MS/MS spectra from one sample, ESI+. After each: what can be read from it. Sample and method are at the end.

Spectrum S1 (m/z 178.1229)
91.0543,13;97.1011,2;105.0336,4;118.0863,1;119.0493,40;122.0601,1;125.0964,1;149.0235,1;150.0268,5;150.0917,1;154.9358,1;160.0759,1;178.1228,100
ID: Tentatively trimethyl(phenacyl)azanium, C[N+](C)(C)CC(=O)c1ccccc1 (C11H16NO, [M]+). Observed at 0.7 min.
Assigned peaks: 91.0543 C7H7+ (C4H9NO lost) | 105.0336 C7H5O+ (C4H11N lost) | 119.0493 C8H7O+ (C3H9N lost) | 178.1228 precursor
Chance of each structure for C11H16NO [M]+: trimethyl(phenacyl)azanium, C[N+](C)(C)CC(=O)c1ccccc1 (0.51) | other (0.49)

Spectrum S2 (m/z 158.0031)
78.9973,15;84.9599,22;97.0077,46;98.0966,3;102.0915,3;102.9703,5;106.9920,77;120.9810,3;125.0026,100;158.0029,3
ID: Probably not a sample metabolite as such: calcium adduct ion, CaC6H4N3+. Observed at 0.7 min.

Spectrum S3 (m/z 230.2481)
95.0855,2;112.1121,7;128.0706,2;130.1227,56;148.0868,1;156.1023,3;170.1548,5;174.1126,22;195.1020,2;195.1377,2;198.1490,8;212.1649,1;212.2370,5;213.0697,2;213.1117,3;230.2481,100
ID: Ion C14H32NO+, likely [M+H]+ of C14H31NO; structure open. Observed at 5.3 min.
Assigned peaks: 112.1121 C7H14N+ | 130.1227 C7H16NO+ | 212.2370 C14H30N+ (H2O lost) | 230.2481 precursor

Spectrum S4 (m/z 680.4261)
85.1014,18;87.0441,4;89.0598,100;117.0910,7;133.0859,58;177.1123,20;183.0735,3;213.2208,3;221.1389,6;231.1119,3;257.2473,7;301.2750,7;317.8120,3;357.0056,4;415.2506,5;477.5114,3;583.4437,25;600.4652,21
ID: Ion formula probably C30H66NO13S+. Observed at 5.6 min.
Assigned peaks: 85.1014 C6H13+ | 89.0598 C4H9O2+ | 117.0910 C6H13O2+ | 133.0859 C6H13O3+ | 177.1123 C8H17O4+ | 221.1389 C10H21O5+ | 257.2473 C16H33O2+ | 301.2750 C18H37O3+ | 583.4437 C30H63O10+ (H3NO3S lost)
Chance of each structure for C30H62O13S [M+NH4]+: CCCCCCCCCCCCOCCOCCOCCOCCOCCOCCOCCOCCOCCOS(=O)(=O)O (0.44) | other (0.56)

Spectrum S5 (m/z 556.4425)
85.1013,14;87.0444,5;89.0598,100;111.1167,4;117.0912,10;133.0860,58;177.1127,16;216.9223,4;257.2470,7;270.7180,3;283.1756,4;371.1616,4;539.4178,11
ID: [M+NH4]+ of C28H58O9; a weak lead is Octaethylene glycol monododecyl ether, CCCCCCCCCCCCOCCOCCOCCOCCOCCOCCOCCOCCO or something close to it. Class: Organooxygen compounds. Observed at 5.6 min.
Assigned peaks: 85.1013 C6H13+ | 87.0444 C4H7O2+ | 89.0598 C4H9O2+ | 111.1167 C8H15+ | 117.0912 C6H13O2+ | 133.0860 C6H13O3+ | 177.1127 C8H17O4+ | 257.2470 C16H33O2+ | 539.4178 C28H59O9+ (NH3 lost)
Chance of each structure for C28H58O9 [M+NH4]+: Octaethylene glycol monododecyl ether, CCCCCCCCCCCCOCCOCCOCCOCCOCCOCCOCCOCCO (0.57) | other (0.43)

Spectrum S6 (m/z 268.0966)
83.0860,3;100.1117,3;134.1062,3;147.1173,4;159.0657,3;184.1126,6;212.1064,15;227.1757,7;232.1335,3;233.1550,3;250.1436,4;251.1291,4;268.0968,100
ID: Ion formula probably C16H14NO3+. Observed at 5.7 min.

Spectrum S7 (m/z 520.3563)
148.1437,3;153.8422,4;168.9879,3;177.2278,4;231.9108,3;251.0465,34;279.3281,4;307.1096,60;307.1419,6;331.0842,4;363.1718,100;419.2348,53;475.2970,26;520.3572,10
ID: Tentatively bis(2,4-ditert-butylphenyl) ethyl phosphate, CCOP(=O)(Oc1ccc(C(C)(C)C)cc1C(C)(C)C)Oc1ccc(C(C)(C)C)cc1C(C)(C)C (C30H47O4P, [M+NH4]+). Observed at 5.9 min.
Assigned peaks: 251.0465 C12H12O4P+ | 307.1096 C16H20O4P+ | 363.1718 C20H28O4P+ | 419.2348 C24H36O4P+ | 475.2970 C28H44O4P+ (C2H7N lost) | 520.3572 precursor
Chance of each structure for C30H47O4P [M+NH4]+: bis(2,4-ditert-butylphenyl) ethyl phosphate, CCOP(=O)(Oc1ccc(C(C)(C)C)cc1C(C)(C)C)Oc1ccc(C(C)(C)C)cc1C(C)(C)C (0.64) | other (0.36)

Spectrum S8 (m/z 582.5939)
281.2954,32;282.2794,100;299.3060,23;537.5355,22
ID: [M+NH4]+ of C36H72N2O2; a weak lead is N-[2-(hexadecanoylamino)ethyl]octadecanamide, CCCCCCCCCCCCCCCCCC(=O)NCCNC(=O)CCCCCCCCCCCCCCC or something close to it. Observed at 6.0 min.
Assigned peaks: 281.2954 C18H37N2+ | 282.2794 C18H36NO+ | 299.3060 C18H39N2O+ | 537.5355 C34H69N2O2+ (C2H7N lost)
Chance of each structure for C36H72N2O2 [M+NH4]+: N-[2-(hexadecanoylamino)ethyl]octadecanamide, CCCCCCCCCCCCCCCCCC(=O)NCCNC(=O)CCCCCCCCCCCCCCC (0.65) | other (0.35)

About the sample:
Mass spectrometer: Q Exactive
Study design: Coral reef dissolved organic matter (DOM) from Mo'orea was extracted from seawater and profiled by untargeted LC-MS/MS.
Method: Q Exactive LC-MS/MS, PPL extract
Run type: blank
Dataset: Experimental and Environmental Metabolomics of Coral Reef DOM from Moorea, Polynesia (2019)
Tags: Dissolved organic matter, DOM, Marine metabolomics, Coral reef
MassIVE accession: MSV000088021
